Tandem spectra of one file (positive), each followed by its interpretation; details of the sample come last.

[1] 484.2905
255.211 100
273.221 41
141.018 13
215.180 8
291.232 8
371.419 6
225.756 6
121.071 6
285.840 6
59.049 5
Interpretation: Tentatively Androsterone glucuronide, CC12CCC3C(CCC4CC(OC5OC(C(=O)O)C(O)C(O)C5O)CCC43C)C1CCC2=O or a related isomer (C25H38O8, [M+NH4]+). Class: Steroids and steroid derivatives. Observed at 394 s.
Possible structures for C25H38O8 [M+NH4]+ (probability): Androsterone glucuronide, CC12CCC3C(CCC4CC(OC5OC(C(=O)O)C(O)C(O)C5O)CCC43C)C1CCC2=O (67%) | 5alpha-dihydrotestosterone 17-O-(beta-glucuronate), CC12CCC(=O)CC1CCC1C2CCC2(C)C(OC3OC(C(=O)O)C(O)C(O)C3O)CCC12 (20%) | other (13%)

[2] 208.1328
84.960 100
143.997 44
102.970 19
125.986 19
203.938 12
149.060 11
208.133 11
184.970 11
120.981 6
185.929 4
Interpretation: Neutral losses: C3H9N to 149.060. Best ion formula, uncertain: C12H18NO2+. Some main peaks are unassigned, so the spectrum may be mixed. Observed at 396 s.

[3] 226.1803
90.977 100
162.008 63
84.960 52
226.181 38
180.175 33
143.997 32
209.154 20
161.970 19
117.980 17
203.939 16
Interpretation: Neutral losses: NH3 to 209.154, CH2O2 to 180.175. The ion is C13H24NO2+. This scan alone may not settle the call. Some main peaks are unassigned, so the spectrum may be mixed. Observed at 359 s.

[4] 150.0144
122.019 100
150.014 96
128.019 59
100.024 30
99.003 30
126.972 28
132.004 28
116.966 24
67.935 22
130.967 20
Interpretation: Neutral losses: H2O to 132.004, CO to 122.019. Formula: undetermined. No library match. Observed at 322 s.

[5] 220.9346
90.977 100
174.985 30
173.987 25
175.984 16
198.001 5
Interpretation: Reads as inorganic or metal-containing ion. Observed at 389 s.

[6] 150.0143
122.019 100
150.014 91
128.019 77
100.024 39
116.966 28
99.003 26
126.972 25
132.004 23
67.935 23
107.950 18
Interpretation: Neutral losses: H2O to 132.004, CO to 122.019. Formula: undetermined. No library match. Observed at 388 s.

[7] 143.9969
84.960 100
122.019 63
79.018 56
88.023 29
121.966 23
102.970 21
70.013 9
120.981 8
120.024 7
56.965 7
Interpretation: Formula: undetermined. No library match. Observed at 374 s.

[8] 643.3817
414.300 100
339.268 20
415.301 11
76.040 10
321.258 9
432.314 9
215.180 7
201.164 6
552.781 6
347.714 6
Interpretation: Best ion formula, uncertain: C32H55N2O11+. This ion alone may not settle the call. Observed at 395 s.

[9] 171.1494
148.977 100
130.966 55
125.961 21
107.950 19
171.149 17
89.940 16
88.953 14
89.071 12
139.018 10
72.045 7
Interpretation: Best ion formula, uncertain: C9H19N2O+. Some main peaks are unassigned, so the spectrum may be mixed. Observed at 354 s.

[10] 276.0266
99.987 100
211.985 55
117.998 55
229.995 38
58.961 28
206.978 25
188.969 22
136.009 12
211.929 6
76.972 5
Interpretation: Reads as inorganic or metal-containing ion. Observed at 418 s.

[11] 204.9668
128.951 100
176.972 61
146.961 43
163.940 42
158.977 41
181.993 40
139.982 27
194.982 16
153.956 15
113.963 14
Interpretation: Reads as inorganic or metal-containing ion. Observed at 401 s.

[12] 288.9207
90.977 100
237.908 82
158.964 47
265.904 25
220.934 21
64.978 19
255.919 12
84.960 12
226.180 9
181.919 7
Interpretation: Reads as inorganic or metal-containing ion. Observed at 353 s.

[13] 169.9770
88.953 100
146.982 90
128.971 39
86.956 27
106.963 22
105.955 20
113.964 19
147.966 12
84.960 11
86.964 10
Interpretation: Reads as inorganic or metal-containing ion. Observed at 409 s.

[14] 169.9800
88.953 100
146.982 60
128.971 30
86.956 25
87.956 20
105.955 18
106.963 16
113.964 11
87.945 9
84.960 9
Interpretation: Reads as inorganic or metal-containing ion. Observed at 352 s.

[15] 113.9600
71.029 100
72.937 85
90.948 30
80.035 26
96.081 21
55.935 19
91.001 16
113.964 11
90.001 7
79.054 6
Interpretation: Formula: undetermined. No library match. Observed at 322 s.

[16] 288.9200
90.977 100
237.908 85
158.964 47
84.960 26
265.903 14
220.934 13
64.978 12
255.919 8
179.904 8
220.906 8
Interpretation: Reads as inorganic or metal-containing ion. Observed at 395 s.

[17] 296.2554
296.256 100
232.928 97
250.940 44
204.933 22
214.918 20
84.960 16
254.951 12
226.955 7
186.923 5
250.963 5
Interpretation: Reads as inorganic or metal-containing ion. Observed at 431 s.

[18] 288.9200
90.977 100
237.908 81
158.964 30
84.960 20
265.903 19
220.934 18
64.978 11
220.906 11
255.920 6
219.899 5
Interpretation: Reads as inorganic or metal-containing ion. Observed at 426 s.

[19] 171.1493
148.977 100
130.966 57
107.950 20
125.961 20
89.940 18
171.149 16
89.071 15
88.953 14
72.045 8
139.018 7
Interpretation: Best ion formula, uncertain: C9H19N2O+. Some main peaks are unassigned, so the spectrum may be mixed. Observed at 386 s.

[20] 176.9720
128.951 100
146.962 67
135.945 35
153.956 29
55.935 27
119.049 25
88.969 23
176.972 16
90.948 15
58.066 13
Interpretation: Reads as inorganic or metal-containing ion. Observed at 395 s.

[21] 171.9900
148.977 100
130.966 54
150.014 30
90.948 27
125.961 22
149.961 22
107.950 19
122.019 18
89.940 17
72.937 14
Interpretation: Reads as inorganic or metal-containing ion. Observed at 389 s.

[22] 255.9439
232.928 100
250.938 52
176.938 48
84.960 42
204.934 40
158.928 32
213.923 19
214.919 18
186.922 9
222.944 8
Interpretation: Reads as inorganic or metal-containing ion. Observed at 386 s.

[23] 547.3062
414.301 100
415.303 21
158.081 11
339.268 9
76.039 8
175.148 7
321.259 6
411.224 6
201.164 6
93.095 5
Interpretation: Best ion formula, uncertain: C26H47N2O8S+. Observed at 387 s.

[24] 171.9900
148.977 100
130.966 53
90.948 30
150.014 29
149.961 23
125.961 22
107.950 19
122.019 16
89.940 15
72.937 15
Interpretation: Reads as inorganic or metal-containing ion. Observed at 328 s.

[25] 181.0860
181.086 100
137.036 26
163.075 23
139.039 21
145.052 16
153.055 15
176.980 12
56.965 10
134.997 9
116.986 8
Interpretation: Neutral losses: H2O to 163.075, C2H4 to 153.055, C3H6 to 139.039. The ion is C10H13O3+. Observed at 362 s.

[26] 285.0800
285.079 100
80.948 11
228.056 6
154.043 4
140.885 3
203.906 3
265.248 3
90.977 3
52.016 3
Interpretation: C16H14ClN2O+; most likely C16H13ClN2O as [M+H]+. No structure assigned. Observed at 427 s.

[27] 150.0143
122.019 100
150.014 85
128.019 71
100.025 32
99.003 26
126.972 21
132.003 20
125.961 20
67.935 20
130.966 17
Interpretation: Neutral losses: H2O to 132.003, CO to 122.019. Formula: undetermined. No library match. Observed at 425 s.

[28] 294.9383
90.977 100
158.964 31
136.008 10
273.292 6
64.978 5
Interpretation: Reads as inorganic or metal-containing ion. Observed at 417 s.

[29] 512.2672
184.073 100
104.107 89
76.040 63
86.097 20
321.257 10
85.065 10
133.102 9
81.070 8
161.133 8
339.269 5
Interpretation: Candidate ion formulas, none certain: C26H42NO7S+, score 0.51; C29H38NO7+, score 0.09. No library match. Observed at 422 s.

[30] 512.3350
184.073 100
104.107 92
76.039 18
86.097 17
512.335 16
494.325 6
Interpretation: A weak lead: LPC 16:0;O, C24H50NO8P, [M+H]+. Observed at 424 s.

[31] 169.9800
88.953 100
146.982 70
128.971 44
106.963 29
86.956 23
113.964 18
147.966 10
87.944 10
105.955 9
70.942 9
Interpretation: Reads as inorganic or metal-containing ion. Observed at 433 s.

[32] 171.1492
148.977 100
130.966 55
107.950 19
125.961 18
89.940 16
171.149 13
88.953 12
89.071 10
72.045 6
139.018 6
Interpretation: Best ion formula, uncertain: C9H19N2O+. Some main peaks are unassigned, so the spectrum may be mixed. Observed at 413 s.

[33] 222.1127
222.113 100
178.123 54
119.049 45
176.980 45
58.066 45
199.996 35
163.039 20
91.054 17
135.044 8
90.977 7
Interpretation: Neutral losses: CO2 to 178.123, C3H9N to 163.039. Best ion formula, uncertain: C12H16NO3+. Observed at 385 s.

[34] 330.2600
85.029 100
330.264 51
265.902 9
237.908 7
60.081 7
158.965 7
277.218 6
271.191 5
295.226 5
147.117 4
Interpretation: Formula: undetermined. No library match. Observed at 421 s.

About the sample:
Acquired on: Q-Exactive plus
Sample: run type: standard; material: NIST standard mixture; dose: 0.25 relative concentration; method: MS1 resolution 17K, TOP8
Dataset: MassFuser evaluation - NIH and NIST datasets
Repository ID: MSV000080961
